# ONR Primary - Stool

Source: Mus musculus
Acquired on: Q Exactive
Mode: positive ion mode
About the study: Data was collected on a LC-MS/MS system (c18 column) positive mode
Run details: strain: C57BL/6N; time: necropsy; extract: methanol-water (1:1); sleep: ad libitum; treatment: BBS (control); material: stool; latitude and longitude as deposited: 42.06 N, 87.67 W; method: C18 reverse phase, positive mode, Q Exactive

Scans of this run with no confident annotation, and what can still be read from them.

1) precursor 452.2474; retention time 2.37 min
strong: m/z 86.0964 [C5H12N+] / 282.1409 [C8H20N5O6+] / 381.2087 / 452.2465 [C19H35N5NaO6+ (precursor)]
weak: m/z 70.0656 [C4H8N+] / 84.0811 [C5H10N+] / 120.0810 [C8H10N+] / 136.0760 [C8H10NO+] / 157.1343 [C8H17N2O+] / 335.2068 [C17H27N4O3+]
Assignment: Likely formula C19H35N5O6 ([M+Na]+, ion C19H35N5NaO6+). (p = 0.90)

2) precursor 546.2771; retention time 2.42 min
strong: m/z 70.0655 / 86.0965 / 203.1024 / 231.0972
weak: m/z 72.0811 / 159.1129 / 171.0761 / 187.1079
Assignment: Fragments with one fitting formula: 171.0761 C7H11N2O3+, 86.0965 C5H12N+, 72.0811 C4H10N+, 70.0655 C4H8N+. Often a marker: 86.0965 (leucine or isoleucine immonium), 70.0655 (proline immonium); isomers are possible.

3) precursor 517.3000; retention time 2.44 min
strong: m/z 72.0810 [C4H10N+] / 84.0808 [C5H10N+] / 86.0965 [C5H12N+] / 129.1022 [C6H13N2O+] / 147.1129 [C6H15N2O2+] / 517.3021 [C22H41N6O8+ (precursor)]
weak: m/z 70.0653 [C4H8N+] / 110.0713 [C5H8N3+] / 130.0867 [C6H12NO2+] / 333.1768 [C13H25N4O6+]
Assignment: Best ion formula, uncertain: C22H41N6O8+. (p = 0.75)

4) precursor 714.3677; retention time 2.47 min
strong: m/z 70.0653 [C4H8N+] / 86.0964 [C5H12N+] / 147.0761 [C5H11N2O3+]
weak: m/z 102.0549 [C4H8NO2+] / 181.0965 [C9H13N2O2+] / 243.1329 [C11H19N2O4+] / 294.1805 [C15H24N3O3+] / 451.2171 / 485.4887 / 664.4715
Assignment: Likely formula C31H51N7O12 ([M+H]+, ion C31H52N7O12+). (p = 0.78)

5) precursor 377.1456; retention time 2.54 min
strong: m/z 243.0876 [C12H11N4O2+ from *n1c2nc(=O)[nH]c(=O)c-2nc2cc(C)c(C)cc21] / 377.1453 [C17H21N4O6+ (precursor)]
weak: m/z 69.0341 [C4H5O+] / 70.0654 [C4H8N+] / 72.0814 [C4H10N+] / 84.0811 [C5H10N+] / 86.0964 [C5H12N+] / 99.0445 [C5H7O2+] / 120.0812 [C8H10N+] / 172.0877 [C10H10N3+]
Assignment: [M+H]+ of C17H20N4O6, probably Riboflavin, Cc1cc2nc3c(=O)[nH]c(=O)nc-3n(CC(O)C(O)C(O)CO)c2cc1C. Class: Pteridines and derivatives. (p = 0.86).
Chance of each structure for C17H20N4O6 [M+H]+: 0.86 Riboflavin, Cc1cc2nc3c(=O)[nH]c(=O)nc-3n(CC(O)C(O)C(O)CO)c2cc1C; 0.14 none of these

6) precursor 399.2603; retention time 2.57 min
strong: m/z 70.0654 [C4H8N+] / 72.0810 [C4H10N+] / 86.0965 [C5H12N+] / 120.0807 [C8H10N+] / 215.1389 [C10H19N2O3+]
weak: m/z 84.0810 [C5H10N+] / 110.0714 [C5H8N3+] / 129.1019 [C6H13N2O+] / 130.0864 [C6H12NO2+] / 157.1337 [C8H17N2O+]
Assignment: Tentatively CCC(C)C(NC(=O)C1CCCN1C(=O)C(NC(=O)C(C)N)C(C)C)C(=O)O or a related isomer (C19H34N4O5, [M+H]+). (p = 0.52).
Chance of each structure for C19H34N4O5 [M+H]+: 0.12 CCC(C)C(NC(=O)C1CCCN1C(=O)C(NC(=O)C(C)N)C(C)C)C(=O)O; 0.04 CCC(C)C(NC(=O)C1CCCN1C(=O)C(C)NC(=O)C(N)C(C)C)C(=O)O (in silico); 0.84 none of these

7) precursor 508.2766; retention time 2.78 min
strong: m/z 70.0653 [C4H8N+] / 86.0966 [C5H12N+] / 120.0806 [C8H10N+]
weak: m/z 72.0810 [C4H10N+] / 84.0809 [C5H10N+] / 110.0713 [C5H8N3+] / 129.1019 [C6H13N2O+] / 136.0753 [C8H10NO+] / 165.1024 [C9H13N2O+] / 276.1334 [C14H18N3O3+]
Assignment: Likely formula C24H37N5O7 ([M+H]+, ion C24H38N5O7+). (p = 0.86).
Chance of each structure for C24H37N5O7 [M+H]+: 0.07 CC(C)CC(NC(=O)C(NC(=O)C(CCC(N)=O)NC(=O)C(N)Cc1ccccc1)C(C)O)C(=O)O (in silico); 0.03 CCC(C)C(NC(=O)C(NC(=O)C(CCC(N)=O)NC(=O)C(N)Cc1ccccc1)C(C)O)C(=O)O (in silico); 0.90 none of these

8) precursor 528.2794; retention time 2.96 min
strong: m/z 70.0654 [C4H8N+] / 86.0965 [C5H12N+] / 120.0807 [C8H10N+] / 381.2109 [C16H30N4NaO5+] / 528.2784 [C25H39N5NaO6+ (precursor)]
weak: m/z 72.0810 [C4H10N+] / 84.0807 [C5H10N+] / 110.0710 [C5H8N3+] / 129.1023 [C6H13N2O+] / 151.0476 [C5H8N2NaO2+]
Assignment: Likely formula C25H39N5O6 ([M+Na]+, ion C25H39N5NaO6+). Class: Polypeptides. (p = 0.85)

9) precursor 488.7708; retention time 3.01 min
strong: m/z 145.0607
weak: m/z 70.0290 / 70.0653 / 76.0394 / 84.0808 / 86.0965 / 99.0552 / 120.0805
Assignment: Fragments with one fitting formula: 145.0607 C5H9N2O3+, 99.0552 C4H7N2O+, 86.0965 C5H12N+, 76.0394 C2H6NO2+, 70.0653 C4H8N+, 70.0290 C3H4NO+.

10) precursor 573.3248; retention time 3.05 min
strong: m/z 86.0964 [C5H12N+] / 200.1392 [C9H18N3O2+] / 228.1340 [C10H18N3O3+] / 243.1333 [C11H19N2O4+]
weak: m/z 72.0811 [C4H10N+] / 141.1022 [C7H13N2O+] / 183.1126 [C9H15N2O2+] / 215.1032 / 215.1391 [C10H19N2O3+] / 341.2182
Assignment: Best ion formula, uncertain: C25H45N6O9+. (p = 0.77)

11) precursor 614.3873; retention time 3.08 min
strong: m/z 86.0965 [C5H12N+] / 143.1175 [C7H15N2O+] / 157.1334 [C8H17N2O+] / 171.1126 [C8H15N2O2+] / 242.1500 [C11H20N3O3+]
weak: m/z 72.0810 [C4H10N+] / 185.1286 [C9H17N2O2+] / 313.1851 [C13H29O8+] / 327.2399 [C16H31N4O3+] / 412.2562 [C19H34N5O5+]
Assignment: Likely formula C28H51N7O8 ([M+H]+, ion C28H52N7O8+). Class: Polypeptides. (p = 0.89)

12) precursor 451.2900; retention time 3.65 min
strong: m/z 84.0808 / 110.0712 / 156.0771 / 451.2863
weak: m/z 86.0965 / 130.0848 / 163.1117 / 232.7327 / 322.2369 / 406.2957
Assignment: Fragments with one fitting formula: 163.1117 C11H15O+, 110.0712 C5H8N3+, 86.0965 C5H12N+, 84.0808 C5H10N+. Often a marker: 110.0712 (histidine immonium), 86.0965 (leucine or isoleucine immonium), 84.0808 (lysine or pipecolate immonium); isomers are possible.

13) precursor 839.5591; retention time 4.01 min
strong: m/z 86.0964 [C5H12N+] / 187.1440 [C9H19N2O2+] / 199.1805 [C11H23N2O+] / 215.1390 [C10H19N2O3+] / 227.1755 [C12H23N2O2+] / 286.1756 [C13H24N3O4+] / 310.2121 [C16H28N3O3+] / 381.2491 / 399.2594 / 512.3439
Assignment: Best ion formula, uncertain: C41H75N8O10+. (p = 0.52)

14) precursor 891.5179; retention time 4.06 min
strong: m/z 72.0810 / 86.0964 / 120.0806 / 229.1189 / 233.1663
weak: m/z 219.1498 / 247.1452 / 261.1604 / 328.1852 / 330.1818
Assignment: Fragments with one fitting formula: 120.0806 C8H10N+, 86.0964 C5H12N+, 72.0810 C4H10N+. Often a marker: 120.0806 (phenylalanine immonium), 86.0964 (leucine or isoleucine immonium); isomers are possible.

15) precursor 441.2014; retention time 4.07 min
strong: m/z 145.0284 [C9H5O2+] / 150.1277 [C10H16N+] / 177.0544 [C10H9O3+ feruloyl acylium] / 265.1542 [C14H21N2O3+ from *NCCCCNC(=O)C=Cc1ccc(O)c(OC)c1]
weak: m/z 80.0495 [C5H6N+] / 84.0808 [C5H10N+] / 86.0965 [C5H12N+] / 107.0853 [C8H11+] / 132.1015 [C6H14NO2+] / 151.1310
Assignment: [M+H]+ of C24H28N2O6, probably Diferuloyl putrescine, COc1cc(C=CC(=O)NCCCCNC(=O)C=Cc2ccc(O)c(OC)c2)ccc1O. (p = 0.78).
Chance of each structure for C24H28N2O6 [M+H]+: 0.78 Diferuloyl putrescine, COc1cc(C=CC(=O)NCCCCNC(=O)C=Cc2ccc(O)c(OC)c2)ccc1O; 0.05 COc1cc(C=CC(=O)N(CCCCN)C(=O)C=Cc2ccc(O)c(OC)c2)ccc1O; 0.17 none of these

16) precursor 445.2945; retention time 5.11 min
strong: m/z 97.0283 [C5H5O2+] / 253.1955 [C19H25+] / 271.2048 [C19H27O+] / 425.2184 / 445.2968 [C27H41O5+ (precursor)]
weak: m/z 69.0336 [C4H5O+] / 81.0699 [C6H9+] / 95.0853 [C7H11+] / 425.7215 / 427.2846 [C27H39O4+ loss of H2O]
Assignment: Best ion formula, uncertain: C27H41O5+. (p = 0.85)

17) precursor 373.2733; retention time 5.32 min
strong: m/z 121.1014 [C9H13+] / 159.1170 [C12H15+] / 228.0477 / 337.2346 / 355.2621 [C24H35O2+ loss of H2O] / 373.2767 [C24H37O3+ (precursor)]
weak: m/z 95.0855 [C7H11+] / 107.0854 [C8H11+] / 109.1012 [C8H13+] / 147.1167 [C11H15+]
Assignment: Composition C24H37O3+; not identified further. (p = 0.98)

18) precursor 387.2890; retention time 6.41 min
strong: m/z 199.1481 [C15H19+] / 215.1799 [C16H23+] / 337.2510 [C24H33O+ loss of CH6O2] / 355.2640 [C24H35O2+ loss of CH4O] / 369.2793 [C25H37O2+ loss of H2O]
weak: m/z 95.0856 [C7H11+] / 119.0857 [C9H11+] / 145.1010 [C11H13+] / 147.1166 [C11H15+] / 159.1172 [C12H15+]
Assignment: Tentatively Cholic Acid, Methyl Ester, COC(=O)CCC(C)C1CCC2C3C(O)CC4CC(O)CCC4(C)C3CC(O)C12C or a related isomer (C25H42O5, [M+H-2H2O]+). Class: Steroids and steroid derivatives. (p = 0.57)

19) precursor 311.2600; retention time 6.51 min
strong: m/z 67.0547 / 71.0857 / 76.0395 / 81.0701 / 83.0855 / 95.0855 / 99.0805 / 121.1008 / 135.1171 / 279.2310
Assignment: Fragments with one fitting formula: 135.1171 C10H15+, 99.0805 C6H11O+, 95.0855 C7H11+, 83.0855 C6H11+, 81.0701 C6H9+, 76.0395 C2H6NO2+, 71.0857 C5H11+, 67.0547 C5H7+.

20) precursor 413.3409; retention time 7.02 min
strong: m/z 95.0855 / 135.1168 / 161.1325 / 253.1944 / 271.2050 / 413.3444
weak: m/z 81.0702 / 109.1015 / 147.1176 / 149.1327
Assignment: Candidate ion formulas, none certain: C28H45O2+ (95% of fragment height). Assuming C28H45O2+: fragments: 271.2050 C19H27O+, 253.1944 C19H25+, 161.1325 C12H17+, 149.1327 C11H17+, 147.1176 C11H15+, 135.1168 C10H15+, 109.1015 C8H13+, 95.0855 C7H11+, 81.0702 C6H9+.

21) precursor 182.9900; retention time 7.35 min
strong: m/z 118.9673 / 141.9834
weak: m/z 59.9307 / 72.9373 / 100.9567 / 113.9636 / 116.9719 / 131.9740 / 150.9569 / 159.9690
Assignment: Reads as inorganic or metal-containing ion. (p = 0.80)

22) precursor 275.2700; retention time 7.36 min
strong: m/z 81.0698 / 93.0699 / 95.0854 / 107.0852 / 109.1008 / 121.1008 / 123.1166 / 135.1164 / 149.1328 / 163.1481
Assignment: Candidate ion formulas, none certain: C15H35N2O2+ (89% of fragment height). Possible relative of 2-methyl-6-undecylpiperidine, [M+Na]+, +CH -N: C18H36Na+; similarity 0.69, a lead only.

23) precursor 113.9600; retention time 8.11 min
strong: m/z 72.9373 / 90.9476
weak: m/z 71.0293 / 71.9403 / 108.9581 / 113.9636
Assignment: Reads as inorganic or metal-containing ion. (p = 0.80)

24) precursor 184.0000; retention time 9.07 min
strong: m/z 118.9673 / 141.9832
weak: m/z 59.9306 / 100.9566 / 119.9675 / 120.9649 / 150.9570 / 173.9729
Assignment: Reads as inorganic or metal-containing ion. (p = 0.80)

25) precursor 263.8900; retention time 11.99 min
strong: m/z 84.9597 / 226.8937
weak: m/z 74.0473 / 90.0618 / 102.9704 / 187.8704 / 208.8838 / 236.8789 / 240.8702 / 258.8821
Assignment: Reads as inorganic or metal-containing ion. (p = 0.80)
